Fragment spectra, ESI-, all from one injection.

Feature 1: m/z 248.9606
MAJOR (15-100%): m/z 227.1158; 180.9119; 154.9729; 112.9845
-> Likely inorganic or metal-containing ion. (p = 0.65) The spectrum may be mixed. It comes off at 23.6 min. CE 25.

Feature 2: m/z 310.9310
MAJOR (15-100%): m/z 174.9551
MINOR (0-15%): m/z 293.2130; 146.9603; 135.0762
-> Likely inorganic or metal-containing ion. (p = 0.80) The spectrum may be mixed. It comes off at 23.5 min. CE 25.

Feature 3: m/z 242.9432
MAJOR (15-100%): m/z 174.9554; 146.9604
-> Likely inorganic or metal-containing ion. This scan alone may not settle the call. (p = 0.78) The spectrum may be mixed. It comes off at 23.6 min. CE 25.

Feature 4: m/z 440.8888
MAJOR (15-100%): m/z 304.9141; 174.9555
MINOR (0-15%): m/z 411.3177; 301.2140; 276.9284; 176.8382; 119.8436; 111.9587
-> Likely inorganic or metal-containing ion. This scan alone may not settle the call. (p = 0.78). It comes off at 23.5 min. CE 25.

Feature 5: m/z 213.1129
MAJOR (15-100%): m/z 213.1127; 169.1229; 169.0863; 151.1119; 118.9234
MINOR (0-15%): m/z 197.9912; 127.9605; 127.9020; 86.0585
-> Tentative composition C11H17O4-. The spectrum may be mixed. It comes off at 23.6 min. CE 25.

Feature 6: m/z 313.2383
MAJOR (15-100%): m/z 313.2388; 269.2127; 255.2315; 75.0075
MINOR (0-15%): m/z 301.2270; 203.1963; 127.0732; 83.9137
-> Tentative composition C18H33O4-. This scan alone may not settle the call. It comes off at 23.6 min. CE 25.

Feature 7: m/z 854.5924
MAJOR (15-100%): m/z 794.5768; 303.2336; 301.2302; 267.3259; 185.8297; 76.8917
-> Lipid PC 38:4 (C46H84NO8P, [M+HCOO]-); chains and positions are not fixed. It comes off at 23.6 min. CE 25.

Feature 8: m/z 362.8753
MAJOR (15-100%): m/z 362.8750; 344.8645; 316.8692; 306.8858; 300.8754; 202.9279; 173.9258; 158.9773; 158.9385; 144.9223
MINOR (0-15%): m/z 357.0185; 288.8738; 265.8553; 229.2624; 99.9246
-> Likely inorganic or metal-containing ion. (p = 0.80). It comes off at 23.6 min. CE 25.

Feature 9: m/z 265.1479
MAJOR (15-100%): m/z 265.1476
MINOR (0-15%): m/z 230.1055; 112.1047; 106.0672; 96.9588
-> Tentative composition C12H25O4S-. It comes off at 23.6 min. CE 25.

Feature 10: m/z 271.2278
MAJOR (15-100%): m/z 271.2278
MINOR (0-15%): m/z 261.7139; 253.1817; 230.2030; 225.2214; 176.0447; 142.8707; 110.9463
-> Tentative composition C16H31O3-. It comes off at 23.6 min. CE 25.

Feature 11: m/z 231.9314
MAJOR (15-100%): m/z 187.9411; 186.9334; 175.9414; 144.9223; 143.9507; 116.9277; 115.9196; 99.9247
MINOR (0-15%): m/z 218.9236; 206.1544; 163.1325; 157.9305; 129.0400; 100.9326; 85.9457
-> Likely inorganic or metal-containing ion. (p = 0.80). It comes off at 23.5 min. CE 25.

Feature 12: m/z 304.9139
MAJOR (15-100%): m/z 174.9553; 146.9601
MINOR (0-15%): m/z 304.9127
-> Likely inorganic or metal-containing ion. (p = 0.65). It comes off at 23.6 min. CE 25.

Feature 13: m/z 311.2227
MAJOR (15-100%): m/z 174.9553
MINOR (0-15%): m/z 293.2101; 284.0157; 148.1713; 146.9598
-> Tentative composition C18H31O4-. The call may need more than this one scan. Much of the strong signal is not assigned to this ion. The spectrum may be mixed. It comes off at 23.6 min. CE 25.

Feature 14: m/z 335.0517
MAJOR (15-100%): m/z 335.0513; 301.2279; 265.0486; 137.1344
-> Likely Bisphenol AF, Oc1ccc(C(c2ccc(O)cc2)(C(F)(F)F)C(F)(F)F)cc1 (C15H10F6O2, [M-H]-). (p = 0.71). It comes off at 23.6 min. CE 25.
Possible structures for C15H10F6O2 [M-H]- (probability): Bisphenol AF, Oc1ccc(C(c2ccc(O)cc2)(C(F)(F)F)C(F)(F)F)cc1 (71%) | Oc1ccccc1C(c1ccccc1O)(C(F)(F)F)C(F)(F)F (11%) | Oc1ccc(-c2ccccc2)cc1C(O)(C(F)(F)F)C(F)(F)F (3%) | something else (15%)
Fragment ions: 335.0513 C15H9F6O2- (precursor) | 265.0486 C14H8F3O2- (*C(c1ccc(O)cc1)(c1ccc(O)cc1)C(F)(F)F)

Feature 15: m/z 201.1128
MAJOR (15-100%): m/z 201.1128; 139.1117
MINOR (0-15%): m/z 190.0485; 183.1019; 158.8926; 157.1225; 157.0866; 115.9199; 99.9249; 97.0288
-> Tentative composition C10H17O4-. This scan alone may not settle the call. It comes off at 23.6 min. CE 25.

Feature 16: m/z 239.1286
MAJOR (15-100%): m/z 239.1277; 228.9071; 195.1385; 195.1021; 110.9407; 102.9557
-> Tentative composition C13H19O4-. Another ion of the same compound would help confirm this. The spectrum may be mixed. It comes off at 23.6 min. CE 25.

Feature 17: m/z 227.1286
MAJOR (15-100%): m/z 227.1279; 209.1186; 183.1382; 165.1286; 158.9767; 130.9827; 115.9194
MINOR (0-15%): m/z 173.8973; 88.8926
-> Tentatively the lipid FA 12:2;O2 (C12H20O4, [M-H]-). The spectrum may be mixed. It comes off at 23.5 min. CE 25.

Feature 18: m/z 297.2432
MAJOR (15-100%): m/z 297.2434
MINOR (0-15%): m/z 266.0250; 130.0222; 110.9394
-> Ion formula C18H33O3-; adduct and structure open. This scan alone may not settle the call. It comes off at 23.5 min. CE 25.

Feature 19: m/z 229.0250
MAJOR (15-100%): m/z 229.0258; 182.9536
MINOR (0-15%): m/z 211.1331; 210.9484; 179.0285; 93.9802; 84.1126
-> Likely inorganic or metal-containing ion. This scan alone may not settle the call. (p = 0.78) The spectrum may be mixed. It comes off at 23.5 min. CE 25.

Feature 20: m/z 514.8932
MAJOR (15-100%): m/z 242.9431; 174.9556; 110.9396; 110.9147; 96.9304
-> Likely inorganic or metal-containing ion. (p = 0.65). It comes off at 23.5 min. CE 25.

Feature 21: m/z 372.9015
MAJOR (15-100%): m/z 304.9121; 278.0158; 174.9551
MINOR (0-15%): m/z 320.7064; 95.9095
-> Likely inorganic or metal-containing ion. (p = 0.65). It comes off at 23.6 min. CE 25.

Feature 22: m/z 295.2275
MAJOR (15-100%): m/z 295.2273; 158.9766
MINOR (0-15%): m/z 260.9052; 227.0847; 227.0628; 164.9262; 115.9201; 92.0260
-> Likely inorganic or metal-containing ion. This scan alone may not settle the call. (p = 0.78). It comes off at 23.5 min. CE 25.

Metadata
Acquired on: Thermo Q Exactive Plus Orbitrap
Preparation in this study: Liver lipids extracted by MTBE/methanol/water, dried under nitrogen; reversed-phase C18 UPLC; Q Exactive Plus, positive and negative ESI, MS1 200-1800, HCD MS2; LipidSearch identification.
Run type: pooled QC
Method: negative mode, reversed phase C18
Run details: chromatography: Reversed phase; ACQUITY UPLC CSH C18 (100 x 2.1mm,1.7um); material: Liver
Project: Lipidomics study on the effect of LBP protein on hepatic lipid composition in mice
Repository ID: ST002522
